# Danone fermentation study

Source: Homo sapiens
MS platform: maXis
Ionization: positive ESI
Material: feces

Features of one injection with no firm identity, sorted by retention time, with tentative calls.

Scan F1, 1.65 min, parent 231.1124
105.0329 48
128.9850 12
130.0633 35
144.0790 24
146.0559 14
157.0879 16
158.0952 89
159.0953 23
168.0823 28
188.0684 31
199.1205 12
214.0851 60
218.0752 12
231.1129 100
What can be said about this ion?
[M+H]+ of C13H14N2O2; a weak lead is Tetrahydroharman-3-carboxylic acid, CC1NC(C(=O)O)Cc2c1[nH]c1ccccc21 or something close to it.

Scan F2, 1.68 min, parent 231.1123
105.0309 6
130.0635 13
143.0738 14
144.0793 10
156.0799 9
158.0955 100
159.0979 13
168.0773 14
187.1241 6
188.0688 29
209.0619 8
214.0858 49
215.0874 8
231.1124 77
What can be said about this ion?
Likely Tetrahydroharman-3-carboxylic acid, CC1NC(C(=O)O)Cc2c1[nH]c1ccccc21 (C13H14N2O2, [M+H]+). Confidence 0.72.
Peaks:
- 130.0635: C9H8N+ indolylmethyl (quinolinium)
- 144.0793: C10H10N+ (loss of C3H5NO2)
- 156.0799: C11H10N+ (loss of C2H5NO2)
- 158.0955: C11H12N+ (loss of C2H3NO2)
- 188.0688: C11H10NO2+ (loss of C2H5N)
- 214.0858: C13H12NO2+ (loss of NH3)
- 231.1124: precursor
Ranked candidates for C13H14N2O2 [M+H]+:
- Tetrahydroharman-3-carboxylic acid, CC1NC(C(=O)O)Cc2c1[nH]c1ccccc21 0.72
- none of these 0.28

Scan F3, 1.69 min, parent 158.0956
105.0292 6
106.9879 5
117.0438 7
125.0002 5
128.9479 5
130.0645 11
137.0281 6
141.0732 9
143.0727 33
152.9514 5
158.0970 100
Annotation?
Ion formula probably C11H12N+. Possibly formed in the source.

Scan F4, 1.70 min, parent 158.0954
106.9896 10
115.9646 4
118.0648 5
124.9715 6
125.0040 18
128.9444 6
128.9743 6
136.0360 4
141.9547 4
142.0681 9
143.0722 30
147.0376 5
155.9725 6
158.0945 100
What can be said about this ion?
Ion formula probably C11H12N+. A better scan would help confirm this.

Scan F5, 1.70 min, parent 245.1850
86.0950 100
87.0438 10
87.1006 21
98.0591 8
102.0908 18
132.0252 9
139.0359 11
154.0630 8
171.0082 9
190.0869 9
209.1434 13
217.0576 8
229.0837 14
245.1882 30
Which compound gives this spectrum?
[M+H]+ of C12H24N2O3; a weak lead is Leucylleucine, CC(C)CC(N)C(=O)NC(CC(C)C)C(=O)O or something close to it. A better scan would help confirm this. Confidence 0.52.
Peaks:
- 86.0950: C5H12N+ (loss of C7H13NO3)
- 87.0438: C4H7O2+ (loss of C8H18N2O)
- 98.0591: C5H8NO+ (loss of C7H17NO2)
- 102.0908: C5H12NO+ (loss of C7H13NO2)
Ranked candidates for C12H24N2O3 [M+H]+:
- Leucylleucine, CC(C)CC(N)C(=O)NC(CC(C)C)C(=O)O 0.24
- H-Leu-Ile-OH, CCC(C)C(NC(=O)C(N)CC(C)C)C(=O)O 0.08
- 2-(2-aminohexanoylamino)-4-methylpentanoic acid, CCCCC(N)C(=O)NC(CC(C)C)C(=O)O 0.06
- H-Ile-Leu-OH, CCC(C)C(N)C(=O)NC(CC(C)C)C(=O)O 0.06
- none of these 0.56

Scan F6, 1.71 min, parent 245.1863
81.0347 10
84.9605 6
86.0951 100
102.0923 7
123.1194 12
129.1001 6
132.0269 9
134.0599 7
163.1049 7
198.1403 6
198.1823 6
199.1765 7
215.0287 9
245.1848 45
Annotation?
C12H25N2O3+; most likely C12H24N2O3 as [M+H]+. No structure assigned. Confidence 0.86.
Peaks:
- 86.0951: C5H12N+ (loss of C7H13NO3)
- 134.0599: C8H8NO+ (loss of C4H17NO2)
- 245.1848: precursor
Ranked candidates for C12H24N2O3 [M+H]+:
- Leucylleucine, CC(C)CC(N)C(=O)NC(CC(C)C)C(=O)O 0.10
- H-Leu-Ile-OH, CCC(C)C(NC(=O)C(N)CC(C)C)C(=O)O 0.06
- none of these 0.84

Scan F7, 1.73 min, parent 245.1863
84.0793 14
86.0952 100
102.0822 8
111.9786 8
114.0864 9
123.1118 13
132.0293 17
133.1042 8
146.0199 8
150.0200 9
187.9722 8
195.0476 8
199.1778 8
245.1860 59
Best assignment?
Ion formula probably C12H25N2O3+. Class: Carboxylic acids and derivatives. Confidence 0.86.
Peaks:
- 86.0952: C5H12N+ (loss of C7H13NO3)
- 245.1860: precursor
Ranked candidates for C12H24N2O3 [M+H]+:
- Leucylleucine, CC(C)CC(N)C(=O)NC(CC(C)C)C(=O)O 0.10
- H-Leu-Ile-OH, CCC(C)C(NC(=O)C(N)CC(C)C)C(=O)O 0.05
- none of these 0.85

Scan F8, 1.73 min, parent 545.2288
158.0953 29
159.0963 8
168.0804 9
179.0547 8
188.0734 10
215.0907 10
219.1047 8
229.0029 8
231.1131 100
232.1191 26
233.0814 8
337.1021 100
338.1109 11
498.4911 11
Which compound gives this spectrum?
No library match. No formula scored well. Fragments with one fitting formula: 158.0953 C11H12N+.

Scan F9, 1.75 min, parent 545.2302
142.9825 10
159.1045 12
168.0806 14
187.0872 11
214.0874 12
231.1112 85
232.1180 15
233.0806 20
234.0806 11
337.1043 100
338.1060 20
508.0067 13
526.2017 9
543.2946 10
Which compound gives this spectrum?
Ion formula probably C31H34ClN4O3+. Confidence 0.52.
Peaks:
- 168.0806: C12H10N+
- 187.0872: C10H16ClO+
- 231.1112: C13H15N2O2+
- 233.0806: C14H9N4+
- 337.1043: C15H18ClN4O3+

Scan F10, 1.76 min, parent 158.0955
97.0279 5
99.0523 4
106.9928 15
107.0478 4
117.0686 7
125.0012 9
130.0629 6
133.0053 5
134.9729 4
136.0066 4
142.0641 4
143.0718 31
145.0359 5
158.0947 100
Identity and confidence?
The ion is C11H12N+. A better scan would help confirm this.

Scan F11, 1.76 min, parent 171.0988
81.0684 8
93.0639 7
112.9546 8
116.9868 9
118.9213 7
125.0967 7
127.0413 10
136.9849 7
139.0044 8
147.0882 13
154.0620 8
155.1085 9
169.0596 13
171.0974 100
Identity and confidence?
Ion formula probably C7H16NaO3+. A better scan would help confirm this.

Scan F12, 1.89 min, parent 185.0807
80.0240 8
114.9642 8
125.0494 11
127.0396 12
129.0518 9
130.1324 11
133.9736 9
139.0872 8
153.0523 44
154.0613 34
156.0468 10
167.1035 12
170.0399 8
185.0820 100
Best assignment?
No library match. No formula scored well.

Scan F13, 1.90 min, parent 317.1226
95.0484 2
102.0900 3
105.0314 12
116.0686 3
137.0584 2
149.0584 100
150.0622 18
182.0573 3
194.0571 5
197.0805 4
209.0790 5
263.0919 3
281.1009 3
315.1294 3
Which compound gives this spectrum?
C14H21O8+; most likely C14H20O8 as [M+H]+. No structure assigned. Confidence 0.82.
Peaks:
- 149.0584: C9H9O2+ (loss of C5H12O6)
- 209.0790: C11H13O4+ (loss of C3H8O4)

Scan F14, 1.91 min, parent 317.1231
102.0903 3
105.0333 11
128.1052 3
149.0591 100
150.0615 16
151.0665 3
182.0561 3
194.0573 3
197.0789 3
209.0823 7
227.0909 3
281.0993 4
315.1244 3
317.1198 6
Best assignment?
C14H21O8+; most likely C14H20O8 as [M+H]+. No structure assigned. Confidence 0.81.
Peaks:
- 105.0333: C7H5O+
- 149.0591: C9H9O2+ (loss of C5H12O6)
- 281.0993: C14H17O6+ (loss of 2 H2O)
- 317.1198: precursor

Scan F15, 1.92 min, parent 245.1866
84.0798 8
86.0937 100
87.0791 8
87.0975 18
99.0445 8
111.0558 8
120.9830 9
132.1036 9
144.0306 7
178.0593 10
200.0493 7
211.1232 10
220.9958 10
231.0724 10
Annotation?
Ion formula probably C12H25N2O3+. Much of the strong signal is not assigned to this ion.

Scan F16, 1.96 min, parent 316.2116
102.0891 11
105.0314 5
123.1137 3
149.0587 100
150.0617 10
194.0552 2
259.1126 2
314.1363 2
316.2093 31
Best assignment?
Ion formula probably C16H30NO5+. A better scan would help confirm this. Confidence 0.87.
Peaks:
- 149.0587: C9H9O2+ (loss of C7H21NO3)
- 316.2093: precursor

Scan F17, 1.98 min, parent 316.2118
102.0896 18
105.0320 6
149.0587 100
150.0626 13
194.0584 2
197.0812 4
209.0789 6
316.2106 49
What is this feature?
Ion formula probably C16H30NO5+. A better scan would help confirm this. Confidence 0.87.
Peaks:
- 105.0320: C7H5O+
- 149.0587: C9H9O2+ (loss of C7H21NO3)
- 316.2106: precursor

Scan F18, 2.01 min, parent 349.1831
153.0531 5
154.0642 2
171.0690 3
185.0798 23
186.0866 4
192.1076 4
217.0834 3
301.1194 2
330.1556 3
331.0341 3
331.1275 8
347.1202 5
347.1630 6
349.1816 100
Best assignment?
Ion formula probably C14H30NaO8+. Another ion of the same compound would help confirm this.

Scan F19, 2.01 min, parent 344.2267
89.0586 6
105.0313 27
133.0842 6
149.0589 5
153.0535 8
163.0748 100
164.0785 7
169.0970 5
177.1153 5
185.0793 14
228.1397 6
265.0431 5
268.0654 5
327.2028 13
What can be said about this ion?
[M+NH4]+ of C14H30O8; best candidate, uncertain: heptaethylene glycol, OCCOCCOCCOCCOCCOCCOCCO. A better scan would help confirm this. Confidence 0.52.
Peaks:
- 89.0586: C4H9O2+
- 149.0589: C9H9O2+ (loss of C5H25NO6)
- 153.0535: C8H9O3+ (loss of C6H25NO5)
- 163.0748: C10H11O2+ (loss of C4H23NO6)
- 185.0793: C9H13O4+ (loss of C5H21NO4)
Ranked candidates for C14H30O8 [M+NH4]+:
- heptaethylene glycol, OCCOCCOCCOCCOCCOCCOCCO 0.52
- none of these 0.48

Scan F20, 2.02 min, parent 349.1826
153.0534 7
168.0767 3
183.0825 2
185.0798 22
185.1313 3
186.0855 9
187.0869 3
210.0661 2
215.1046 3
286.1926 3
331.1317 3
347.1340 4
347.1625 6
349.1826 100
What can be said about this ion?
[M+Na]+ of C14H30O8; a weak lead is heptaethylene glycol, OCCOCCOCCOCCOCCOCCOCCO or something close to it. Another ion of the same compound would help confirm this. Confidence 0.56.
Peaks:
- 153.0534: C8H9O3+ (loss of C6H21NaO5)
- 168.0767: C9H12O3+•
- 185.0798: C9H13O4+ (loss of C5H17NaO4)
- 185.1313: C14H17+ (loss of H13NaO8)
- 349.1826: precursor

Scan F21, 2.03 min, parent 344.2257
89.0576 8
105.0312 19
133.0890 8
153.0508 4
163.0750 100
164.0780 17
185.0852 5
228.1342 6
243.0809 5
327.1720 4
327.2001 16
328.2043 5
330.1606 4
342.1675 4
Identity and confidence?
Likely heptaethylene glycol, OCCOCCOCCOCCOCCOCCOCCO or a close isomer (C14H30O8, [M+NH4]+). A better scan would help confirm this. Confidence 0.76.
Peaks:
- 163.0750: C10H11O2+ (loss of C4H23NO6)
- 327.2001: C14H31O8+ (loss of NH3)
Ranked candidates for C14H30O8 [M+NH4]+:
- heptaethylene glycol, OCCOCCOCCOCCOCCOCCOCCO 0.40
- none of these 0.60

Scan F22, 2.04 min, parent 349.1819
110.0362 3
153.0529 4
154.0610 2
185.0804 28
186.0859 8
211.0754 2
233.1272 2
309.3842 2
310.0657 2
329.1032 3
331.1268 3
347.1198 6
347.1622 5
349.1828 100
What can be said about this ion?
Likely heptaethylene glycol, OCCOCCOCCOCCOCCOCCOCCO or a close isomer (C14H30O8, [M+Na]+). Another ion of the same compound would help confirm this. Confidence 0.76.
Peaks:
- 153.0529: C8H9O3+ (loss of C6H21NaO5)
- 185.0804: C9H13O4+ (loss of C5H17NaO4)
- 349.1828: precursor

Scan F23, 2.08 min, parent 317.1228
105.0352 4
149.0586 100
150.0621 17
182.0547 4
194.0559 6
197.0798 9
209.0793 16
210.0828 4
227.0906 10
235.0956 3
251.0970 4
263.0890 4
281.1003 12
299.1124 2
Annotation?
C14H21O8+; most likely C14H20O8 as [M+H]+. No structure assigned. Confidence 0.82.
Peaks:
- 149.0586: C9H9O2+ (loss of C5H12O6)
- 197.0798: C10H13O4+ (loss of C4H8O4)
- 209.0793: C11H13O4+ (loss of C3H8O4)
- 227.0906: C11H15O5+ (loss of C3H6O3)
- 281.1003: C14H17O6+ (loss of 2 H2O)

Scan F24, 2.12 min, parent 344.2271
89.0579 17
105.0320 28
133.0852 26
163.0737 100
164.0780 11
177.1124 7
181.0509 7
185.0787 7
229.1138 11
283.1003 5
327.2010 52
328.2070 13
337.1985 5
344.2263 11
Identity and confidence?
[M+NH4]+ of C14H30O8; best candidate, uncertain: heptaethylene glycol, OCCOCCOCCOCCOCCOCCOCCO. A better scan would help confirm this. Confidence 0.52.
Peaks:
- 105.0320: C7H5O+
- 133.0852: C6H13O3+
- 163.0737: C10H11O2+ (loss of C4H23NO6)
- 327.2010: C14H31O8+ (loss of NH3)
- 344.2263: precursor
Ranked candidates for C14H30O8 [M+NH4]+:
- heptaethylene glycol, OCCOCCOCCOCCOCCOCCOCCO 0.52
- none of these 0.48

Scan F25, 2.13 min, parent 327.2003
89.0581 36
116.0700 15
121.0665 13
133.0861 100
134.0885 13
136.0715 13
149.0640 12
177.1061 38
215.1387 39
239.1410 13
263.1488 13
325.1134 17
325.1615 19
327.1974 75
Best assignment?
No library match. No formula scored well. Fragments with one fitting formula: 133.0861 C6H13O3+, 116.0700 C5H10NO2+.

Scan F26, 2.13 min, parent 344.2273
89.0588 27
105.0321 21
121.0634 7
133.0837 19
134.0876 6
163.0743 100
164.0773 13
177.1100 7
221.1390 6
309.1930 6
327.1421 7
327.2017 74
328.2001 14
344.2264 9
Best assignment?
[M+NH4]+ of C14H30O8; best candidate, uncertain: heptaethylene glycol, OCCOCCOCCOCCOCCOCCOCCO. A better scan would help confirm this. Confidence 0.52.
Peaks:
- 89.0588: C4H9O2+
- 105.0321: C7H5O+
- 121.0634: C8H9O+
- 163.0743: C10H11O2+ (loss of C4H23NO6)
- 344.2264: precursor
Ranked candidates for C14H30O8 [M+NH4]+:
- heptaethylene glycol, OCCOCCOCCOCCOCCOCCOCCO 0.52
- none of these 0.48

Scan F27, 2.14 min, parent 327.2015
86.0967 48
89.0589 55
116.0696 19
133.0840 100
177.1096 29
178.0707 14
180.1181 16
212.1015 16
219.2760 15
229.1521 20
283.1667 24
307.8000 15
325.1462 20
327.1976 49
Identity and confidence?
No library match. Tentative formulas, best first: C15H27N4O4+, score 0.09. Fragments with one fitting formula: 116.0696 C5H10NO2+, 89.0589 C4H9O2+, 86.0967 C5H12N+.

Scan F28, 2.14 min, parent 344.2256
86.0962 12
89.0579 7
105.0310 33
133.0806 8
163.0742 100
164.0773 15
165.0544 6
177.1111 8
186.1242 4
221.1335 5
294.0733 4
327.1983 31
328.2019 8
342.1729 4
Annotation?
[M+NH4]+ of C14H30O8; best candidate, uncertain: heptaethylene glycol, OCCOCCOCCOCCOCCOCCOCCO. A better scan would help confirm this. Confidence 0.51.
Peaks:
- 163.0742: C10H11O2+ (loss of C4H23NO6)
- 165.0544: C9H9O3+ (loss of C5H25NO5)
- 177.1111: C8H17O4+ (loss of C6H17NO4)
- 327.1983: C14H31O8+ (loss of NH3)
Ranked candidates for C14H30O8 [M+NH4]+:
- heptaethylene glycol, OCCOCCOCCOCCOCCOCCOCCO 0.51
- none of these 0.49

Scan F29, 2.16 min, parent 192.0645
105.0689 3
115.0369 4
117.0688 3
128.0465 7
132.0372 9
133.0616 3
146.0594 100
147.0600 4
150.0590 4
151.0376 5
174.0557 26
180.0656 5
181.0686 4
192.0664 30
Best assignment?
[M+H]+ of C10H9NO3; best candidate, uncertain: (2-oxo-2,3-dihydro-1H-indol-3-yl)acetic acid, O=C(O)CC1C(O)=Nc2ccccc21. A better scan would help confirm this. Confidence 0.55.
Peaks:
- 146.0594: C9H8NO+ (loss of CH2O2)
- 151.0376: C8H7O3+ (loss of C2H3N)
- 192.0664: precursor
Ranked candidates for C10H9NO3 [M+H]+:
- (2-oxo-2,3-dihydro-1H-indol-3-yl)acetic acid, O=C(O)CC1C(O)=Nc2ccccc21 0.55
- 5-hydroxyindole-3-acetic acid, O=C(O)Cc1c[nH]c2ccc(O)cc12 0.04
- none of these 0.41
